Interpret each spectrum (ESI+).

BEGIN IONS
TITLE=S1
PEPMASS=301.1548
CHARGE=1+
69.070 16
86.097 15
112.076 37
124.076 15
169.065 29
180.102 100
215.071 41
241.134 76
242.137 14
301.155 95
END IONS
C17H21N2O3+; most likely C17H20N2O3 as [M+H]+. No structure assigned. This scan alone may not settle the call. Observed at 243 s.
Peak assignments: 69.070 = C5H9+ | 86.097 = C5H12N+ | 112.076 = C6H10NO+ | 124.076 = C7H10NO+ | 169.065 = C12H9O+ | 180.102 = C10H14NO2+ | 215.071 = C13H11O3+ loss of C4H10N2 | 241.134 = C15H17N2O+ loss of C2H4O2 | 301.155 = C17H21N2O3+ (precursor)

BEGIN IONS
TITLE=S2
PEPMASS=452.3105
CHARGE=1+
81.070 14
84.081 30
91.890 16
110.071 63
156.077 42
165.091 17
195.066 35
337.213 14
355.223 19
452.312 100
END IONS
Best ion formula, uncertain: C24H42N3O5+. This scan alone may not settle the call. Observed at 216 s.
Peak assignments: 81.070 = C6H9+ | 84.081 = C5H10N+ | 110.071 = C5H8N3+ | 156.077 = C6H10N3O2+ | 165.091 = C10H13O2+ | 195.066 = C10H11O4+ | 337.213 = C18H29N2O4+ | 355.223 = C18H31N2O5+ loss of C6H11N | 452.312 = C24H42N3O5+ (precursor)
Possible structures for C24H41N3O5 [M+H]+ (probability): O=C(O)CCCCCCCCCCCCCCCCC(=O)NC(Cc1cnc[nH]1)C(=O)O (in silico): 6% | O=C(CCCCCCCC1OC1CCCCCCCCO)NC(Cc1cnc[nH]1)C(=O)O (in silico): 4% | none of these: 90%

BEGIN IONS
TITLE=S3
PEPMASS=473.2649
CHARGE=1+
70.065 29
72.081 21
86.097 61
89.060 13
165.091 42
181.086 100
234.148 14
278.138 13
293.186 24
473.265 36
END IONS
C26H37N2O6+; most likely C26H36N2O6 as [M+H]+. No structure assigned. Observed at 167 s.
Peak assignments: 70.065 = C4H8N+ | 72.081 = C4H10N+ | 86.097 = C5H12N+ | 165.091 = C10H13O2+ | 181.086 = C10H13O3+ | 234.148 = C14H20NO2+ | 278.138 = C15H20NO4+ | 293.186 = C16H25N2O3+ | 473.265 = C26H37N2O6+ (precursor)

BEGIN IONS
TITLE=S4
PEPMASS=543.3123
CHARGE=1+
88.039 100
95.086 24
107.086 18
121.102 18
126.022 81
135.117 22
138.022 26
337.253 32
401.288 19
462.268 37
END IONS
Formula candidates: C27H47N2O7S+ (score 0.11, explains 84%). Fragments with one fitting formula: 135.117 C10H15+, 121.102 C9H13+, 107.086 C8H11+, 95.086 C7H11+, 88.039 C3H6NO2+. Observed at 233 s.

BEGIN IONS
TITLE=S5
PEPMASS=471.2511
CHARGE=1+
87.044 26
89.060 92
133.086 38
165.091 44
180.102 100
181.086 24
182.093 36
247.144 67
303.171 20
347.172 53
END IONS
Fragments with one fitting formula: 133.086 C6H13O3+, 89.060 C4H9O2+, 87.044 C4H7O2+. Observed at 188 s.

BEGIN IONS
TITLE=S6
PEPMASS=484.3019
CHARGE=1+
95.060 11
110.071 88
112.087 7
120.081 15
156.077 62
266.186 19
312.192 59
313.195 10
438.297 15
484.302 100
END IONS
Best ion formula, uncertain: C24H42N3O7+. Observed at 180 s.
Peak assignments: 95.060 = C5H7N2+ | 110.071 = C5H8N3+ | 112.087 = C5H10N3+ | 120.081 = C8H10N+ | 156.077 = C6H10N3O2+ | 266.186 = C14H24N3O2+ | 312.192 = C15H26N3O4+ | 438.297 = C23H40N3O5+ loss of CH2O2 | 484.302 = C24H42N3O7+ (precursor)

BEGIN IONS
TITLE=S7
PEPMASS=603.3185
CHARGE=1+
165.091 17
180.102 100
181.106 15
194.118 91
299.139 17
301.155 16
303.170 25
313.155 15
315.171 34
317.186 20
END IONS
C34H43N4O6+; most likely C34H42N4O6 as [M+H]+. No structure assigned. Likely class: Tetrapyrroles and derivatives. Observed at 282 s.
Peak assignments: 165.091 = C10H13O2+ | 180.102 = C10H14NO2+ | 194.118 = C11H16NO2+ | 299.139 = C17H19N2O3+ | 301.155 = C17H21N2O3+ | 303.170 = C17H23N2O3+ | 313.155 = C18H21N2O3+ | 315.171 = C18H23N2O3+ | 317.186 = C18H25N2O3+
Possible structures for C34H42N4O6 [M+H]+ (probability): C=CC1=C(C)C(Cc2[nH]c(Cc3[nH]c(CC4NC(=O)C(C)=C4C=C)c(C)c3CCC(=O)O)c(CCC(=O)OC)c2C)NC1=O (in silico): 6% | C=CC1=C(C)C(Cc2[nH]c(Cc3[nH]c(CC4NC(=O)C(C)=C4C=C)c(C)c3CCC(=O)OC)c(CCC(=O)O)c2C)NC1=O (in silico): 5% | C=CC1=C(C)C(Cc2[nH]c(Cc3[nH]c(CC4NC(=O)C(C=C)=C4C)c(C)c3CCC(=O)OC)c(CCC(=O)O)c2C)NC1=O (in silico): 3% | none of these: 86%

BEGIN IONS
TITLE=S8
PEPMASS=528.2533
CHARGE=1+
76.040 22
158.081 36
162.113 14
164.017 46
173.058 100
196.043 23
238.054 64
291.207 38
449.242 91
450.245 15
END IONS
Fragments with one fitting formula: 162.113 C7H16NO3+, 158.081 C7H12NO3+, 76.040 C2H6NO2+. Observed at 214 s.

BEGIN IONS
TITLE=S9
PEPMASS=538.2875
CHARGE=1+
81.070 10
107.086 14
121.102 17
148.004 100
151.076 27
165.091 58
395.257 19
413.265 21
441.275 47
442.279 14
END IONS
Fragments with one fitting formula: 121.102 C9H13+, 107.086 C8H11+, 81.070 C6H9+. Observed at 221 s.

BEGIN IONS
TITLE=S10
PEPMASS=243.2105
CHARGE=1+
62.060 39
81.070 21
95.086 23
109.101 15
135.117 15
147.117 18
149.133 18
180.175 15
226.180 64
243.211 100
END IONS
Best ion formula, uncertain: C18H27+. The call may need more than this one scan. Observed at 291 s.
Peak assignments: 81.070 = C6H9+ | 95.086 = C7H11+ | 109.101 = C8H13+ | 135.117 = C10H15+ | 147.117 = C11H15+ loss of C7H12 | 149.133 = C11H17+ loss of C7H10 | 243.211 = C18H27+ (precursor)

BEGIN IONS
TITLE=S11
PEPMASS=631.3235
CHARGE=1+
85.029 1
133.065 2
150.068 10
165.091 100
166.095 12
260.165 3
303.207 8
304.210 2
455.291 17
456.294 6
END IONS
Best ion formula, uncertain: C33H47N2O10+. Observed at 211 s.
Peak assignments: 165.091 = C10H13O2+ | 303.207 = C18H27N2O2+ | 455.291 = C27H39N2O4+
Possible structures for C33H46N2O10 [M+H]+ (probability): COC(=O)C1OC(N(CCCC(C#N)(c2ccc(OC)c(OC)c2)C(C)C)CCc2ccc(OC)c(OC)c2)C(O)C(O)C1O (in silico): 11% | none of these: 89%

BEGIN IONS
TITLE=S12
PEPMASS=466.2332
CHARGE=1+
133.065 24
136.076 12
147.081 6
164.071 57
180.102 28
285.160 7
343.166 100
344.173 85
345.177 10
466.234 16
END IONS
Fragments with one fitting formula: 136.076 C8H10NO+. Observed at 270 s.

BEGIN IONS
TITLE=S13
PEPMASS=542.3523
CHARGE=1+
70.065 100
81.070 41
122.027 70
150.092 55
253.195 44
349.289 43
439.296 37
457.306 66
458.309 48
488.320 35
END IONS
Best ion formula, uncertain: C29H52NO6S+. Observed at 227 s.
Peak assignments: 70.065 = C4H8N+ | 81.070 = C6H9+ | 122.027 = C3H8NO2S+ | 150.092 = C9H12NO+ | 253.195 = C19H25+ | 349.289 = C26H37+ | 458.309 = C28H44NO2S+ loss of CH8O4 | 488.320 = C29H46NO3S+ loss of 3 H2O

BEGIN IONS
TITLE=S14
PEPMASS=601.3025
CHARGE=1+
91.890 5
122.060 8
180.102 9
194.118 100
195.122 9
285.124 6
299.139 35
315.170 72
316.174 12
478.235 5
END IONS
C34H41N4O6+; most likely C34H40N4O6 as [M+H]+. No structure assigned. Likely class: Tetrapyrroles and derivatives. Observed at 285 s.
Peak assignments: 122.060 = C7H8NO+ | 180.102 = C10H14NO2+ | 194.118 = C11H16NO2+ | 285.124 = C16H17N2O3+ | 299.139 = C17H19N2O3+ | 315.170 = C18H23N2O3+ | 478.235 = C27H32N3O5+

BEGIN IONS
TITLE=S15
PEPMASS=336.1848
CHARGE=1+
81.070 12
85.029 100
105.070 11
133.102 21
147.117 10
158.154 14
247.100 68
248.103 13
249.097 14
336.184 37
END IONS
Ion formula C18H27ClN3O+; adduct and structure open. Likely class: Quinolines and derivatives. Observed at 216 s.
Peak assignments: 81.070 = C6H9+ | 105.070 = C8H9+ | 133.102 = C10H13+ | 147.117 = C11H15+ | 158.154 = C9H20NO+ | 247.100 = C14H16ClN2+ loss of C4H11NO | 336.184 = C18H27ClN3O+ (precursor)

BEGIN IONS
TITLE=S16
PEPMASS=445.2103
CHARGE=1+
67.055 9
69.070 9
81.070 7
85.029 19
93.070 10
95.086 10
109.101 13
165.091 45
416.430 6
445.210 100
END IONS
Fragments with one fitting formula: 109.101 C8H13+, 95.086 C7H11+, 93.070 C7H9+, 85.029 C4H5O2+, 81.070 C6H9+, 69.070 C5H9+, 67.055 C5H7+. Observed at 301 s.

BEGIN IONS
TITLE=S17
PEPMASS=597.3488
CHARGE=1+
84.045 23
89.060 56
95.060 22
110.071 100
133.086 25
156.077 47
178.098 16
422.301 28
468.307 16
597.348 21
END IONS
Formula candidates: C29H49N4O9+ (score 0.22, explains 100%). Precursor loses C5H7NO3 to 468.307. Fragments with one fitting formula: 156.077 C6H10N3O2+, 133.086 C6H13O3+, 110.071 C5H8N3+, 95.060 C5H7N2+, 89.060 C4H9O2+, 84.045 C4H6NO+. Observed at 191 s.

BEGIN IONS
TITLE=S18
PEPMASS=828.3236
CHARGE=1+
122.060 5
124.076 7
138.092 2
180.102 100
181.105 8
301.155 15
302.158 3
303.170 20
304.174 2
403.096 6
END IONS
Fragments with one fitting formula: 124.076 C7H10NO+, 122.060 C7H8NO+. Observed at 203 s.

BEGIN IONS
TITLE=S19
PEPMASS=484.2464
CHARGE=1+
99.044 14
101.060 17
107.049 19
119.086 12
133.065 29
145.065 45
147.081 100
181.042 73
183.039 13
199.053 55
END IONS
Fragments with one fitting formula: 119.086 C9H11+, 107.049 C7H7O+, 101.060 C5H9O2+, 99.044 C5H7O2+. Observed at 313 s.

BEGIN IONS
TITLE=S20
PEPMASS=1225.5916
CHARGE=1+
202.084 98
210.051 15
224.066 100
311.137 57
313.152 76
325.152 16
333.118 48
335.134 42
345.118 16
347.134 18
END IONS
Unknown. Observed at 271 s.

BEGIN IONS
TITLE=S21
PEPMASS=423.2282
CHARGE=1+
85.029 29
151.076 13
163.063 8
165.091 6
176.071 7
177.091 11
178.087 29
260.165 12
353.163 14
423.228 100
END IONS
Best ion formula, uncertain: C25H31N2O4+. Observed at 299 s.
Peak assignments: 85.029 = C4H5O2+ | 151.076 = C9H11O2+ | 163.063 = C9H9NO2+• | 165.091 = C10H13O2+ | 176.071 = C10H10NO2+ | 177.091 = C11H13O2+ | 178.087 = C10H12NO2+ | 260.165 = C16H22NO2+ | 353.163 = C21H23NO4+• | 423.228 = C25H31N2O4+ (precursor)

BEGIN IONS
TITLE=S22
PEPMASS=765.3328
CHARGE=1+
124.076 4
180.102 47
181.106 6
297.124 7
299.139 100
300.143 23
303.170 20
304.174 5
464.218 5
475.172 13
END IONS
C39H49N4O12+; most likely C39H48N4O12 as [M+H]+. No structure assigned. Likely class: Tetrapyrroles and derivatives. Observed at 265 s.
Peak assignments: 180.102 = C10H14NO2+ | 297.124 = C17H17N2O3+ | 299.139 = C17H19N2O3+ | 303.170 = C17H23N2O3+ | 464.218 = C26H30N3O5+ | 475.172 = C23H27N2O9+

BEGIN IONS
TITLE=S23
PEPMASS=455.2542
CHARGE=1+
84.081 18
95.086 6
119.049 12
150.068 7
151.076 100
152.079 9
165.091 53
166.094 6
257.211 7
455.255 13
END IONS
C26H35N2O5+; most likely C26H34N2O5 as [M+H]+. No structure assigned. Observed at 268 s.
Peak assignments: 84.081 = C5H10N+ | 95.086 = C7H11+ | 119.049 = C8H7O+ | 151.076 = C9H11O2+ | 165.091 = C10H13O2+ | 257.211 = C15H29O3+ | 455.255 = C26H35N2O5+ (precursor)

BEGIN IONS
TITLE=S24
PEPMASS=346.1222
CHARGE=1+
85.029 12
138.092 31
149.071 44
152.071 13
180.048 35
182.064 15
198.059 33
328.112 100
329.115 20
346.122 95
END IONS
Tentatively COc1ccc2nc(SCc3ncc(CO)c(OC)c3C)[nH]c2c1 or a related isomer (C17H19N3O3S, [M+H]+). Likely class: Benzimidazoles. Observed at 175 s.
Peak assignments: 85.029 = C4H5O2+ | 138.092 = C8H12NO+ | 149.071 = C8H9N2O+ | 152.071 = C8H10NO2+ | 180.048 = C9H10NOS+ | 182.064 = C9H12NOS+ | 198.059 = C9H12NO2S+ | 328.112 = C17H18N3O2S+ loss of H2O | 346.122 = C17H20N3O3S+ (precursor)
Possible structures for C17H19N3O3S [M+H]+ (probability): COc1ccc2nc(SCc3ncc(CO)c(OC)c3C)[nH]c2c1: 38% | COc1ccc2nc(SCc3ncc(C)c(OC)c3CO)[nH]c2c1 (in silico): 5% | none of these: 57%

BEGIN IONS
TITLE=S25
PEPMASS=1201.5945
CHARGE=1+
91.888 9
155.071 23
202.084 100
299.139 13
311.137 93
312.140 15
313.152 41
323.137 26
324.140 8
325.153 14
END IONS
Fragments with one fitting formula: 155.071 C8H11O3+. Observed at 274 s.

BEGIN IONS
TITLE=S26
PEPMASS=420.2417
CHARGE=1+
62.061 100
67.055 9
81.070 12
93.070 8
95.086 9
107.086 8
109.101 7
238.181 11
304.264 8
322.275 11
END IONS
Formula candidates: C20H38NO6S+ (score 0.85, explains 95%); C23H35ClN3O2+ (score 0.15, explains 87%). Top candidate: [M+H]+ of C20H37NO6S. Assuming C20H38NO6S+: assigned ions: 322.275 C20H36NO2+, 238.181 C14H24NO2+, 109.101 C8H13+, 107.086 C8H11+, 95.086 C7H11+, 93.070 C7H9+, 81.070 C6H9+, 67.055 C5H7+, 62.061 C2H8NO+. Observed at 219 s.

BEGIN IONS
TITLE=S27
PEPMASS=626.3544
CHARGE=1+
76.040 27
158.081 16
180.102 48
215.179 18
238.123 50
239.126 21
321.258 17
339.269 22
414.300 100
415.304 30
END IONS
Best ion formula, uncertain: C32H52NO11+. Observed at 218 s.
Peak assignments: 76.040 = C2H6NO2+ | 158.081 = C7H12NO3+ | 180.102 = C10H14NO2+ | 215.179 = C16H23+ | 238.123 = C16H16NO+ | 321.258 = C24H33+ | 339.269 = C24H35O+ | 414.300 = C26H40NO3+
Possible structures for C32H51NO11 [M+H]+ (probability): Glycochenodeoxycholic acid 3-glucuronide, CC(CCC(=O)NCC(=O)O)C1CCC2C3C(O)CC4CC(OC5OC(C(=O)O)C(O)C(O)C5O)CCC4(C)C3CCC12C: 18% | CC(CCC(=O)NCC(=O)O)C1CCC2C3CCC4CC(OC5OC(C(=O)O)C(O)C(O)C5O)CCC4(C)C3CC(O)C12C (in silico): 6% | none of these: 76%

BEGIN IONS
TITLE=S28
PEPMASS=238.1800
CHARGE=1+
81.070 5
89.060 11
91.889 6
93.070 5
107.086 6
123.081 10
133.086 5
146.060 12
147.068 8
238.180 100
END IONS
Best ion formula, uncertain: C14H24NO2+. Observed at 206 s.
Peak assignments: 81.070 = C6H9+ | 93.070 = C7H9+ | 107.086 = C8H11+ | 123.081 = C8H11O+ | 238.180 = C14H24NO2+ (precursor)

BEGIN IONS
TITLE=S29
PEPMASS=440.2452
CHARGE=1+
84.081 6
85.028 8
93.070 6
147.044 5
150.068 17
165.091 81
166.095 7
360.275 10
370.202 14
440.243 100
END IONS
Fragments with one fitting formula: 93.070 C7H9+, 85.028 C4H5O2+, 84.081 C5H10N+. Observed at 202 s.

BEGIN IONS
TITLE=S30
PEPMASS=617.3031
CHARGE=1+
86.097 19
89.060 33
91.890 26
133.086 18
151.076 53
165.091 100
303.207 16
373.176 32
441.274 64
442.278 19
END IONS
Fragments with one fitting formula: 133.086 C6H13O3+, 89.060 C4H9O2+, 86.097 C5H12N+. Observed at 201 s.

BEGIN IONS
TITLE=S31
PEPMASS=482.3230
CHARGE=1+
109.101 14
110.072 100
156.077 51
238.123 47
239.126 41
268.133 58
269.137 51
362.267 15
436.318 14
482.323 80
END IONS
Formula candidates: C25H44N3O6+ (score 0.62, explains 84%). Top candidate: [M+H]+ of C25H43N3O6. Assuming C25H44N3O6+: main product ions: 436.318 C24H42N3O4+, 238.123 C16H16NO+, 156.077 C6H10N3O2+, 110.072 C5H8N3+, 109.101 C8H13+. Precursor loses CH2O2 to 436.318. Observed at 219 s.

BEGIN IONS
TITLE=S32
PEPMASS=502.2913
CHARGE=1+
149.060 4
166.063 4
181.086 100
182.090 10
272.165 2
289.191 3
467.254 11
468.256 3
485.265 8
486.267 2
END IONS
Best ion formula, uncertain: C27H40N3O6+. Observed at 263 s.
Peak assignments: 181.086 = C10H13O3+ | 467.254 = C27H35N2O5+ loss of H2O + NH3 | 485.265 = C27H37N2O6+ loss of NH3

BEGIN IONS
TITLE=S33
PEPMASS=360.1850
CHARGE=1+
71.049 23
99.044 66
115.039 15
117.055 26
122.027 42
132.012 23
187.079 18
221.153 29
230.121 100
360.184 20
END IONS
Formula candidates: C17H30NO5S+ (score 0.73, explains 92%). Top candidate: [M+H]+ of C17H29NO5S. Assuming C17H30NO5S+: peaks explained: 230.121 C11H20NO2S+, 221.153 C14H21O2+, 187.079 C9H15O2S+, 132.012 C4H6NO2S+, 122.027 C3H8NO2S+, 117.055 C5H9O3+, 115.039 C5H7O3+, 99.044 C5H7O2+, 71.049 C4H7O+. Observed at 203 s.

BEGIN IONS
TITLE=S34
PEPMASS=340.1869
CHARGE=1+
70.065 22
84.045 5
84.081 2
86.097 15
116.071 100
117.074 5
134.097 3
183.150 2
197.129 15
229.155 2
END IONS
Tentatively CCC(C)C(NC(=O)C1CCC(=O)N1)C(=O)N1CCCC1C(=O)O or a related isomer (C16H25N3O5, [M+H]+). Observed at 160 s.
Peak assignments: 70.065 = C4H8N+ | 84.045 = C4H6NO+ | 86.097 = C5H12N+ | 116.071 = C5H10NO2+ | 197.129 = C10H17N2O2+
Possible structures for C16H25N3O5 [M+H]+ (probability): CCC(C)C(NC(=O)C1CCC(=O)N1)C(=O)N1CCCC1C(=O)O: 60% | CC(C)CC(NC(=O)C1CCC(=O)N1)C(=O)N1CCCC1C(=O)O: 11% | none of these: 29%

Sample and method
Species: Homo sapiens
Acquired on: Q Exactive
Preparation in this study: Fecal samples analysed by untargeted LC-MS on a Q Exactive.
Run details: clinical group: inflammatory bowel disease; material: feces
Study: IBD Stool Samples Metabolomics
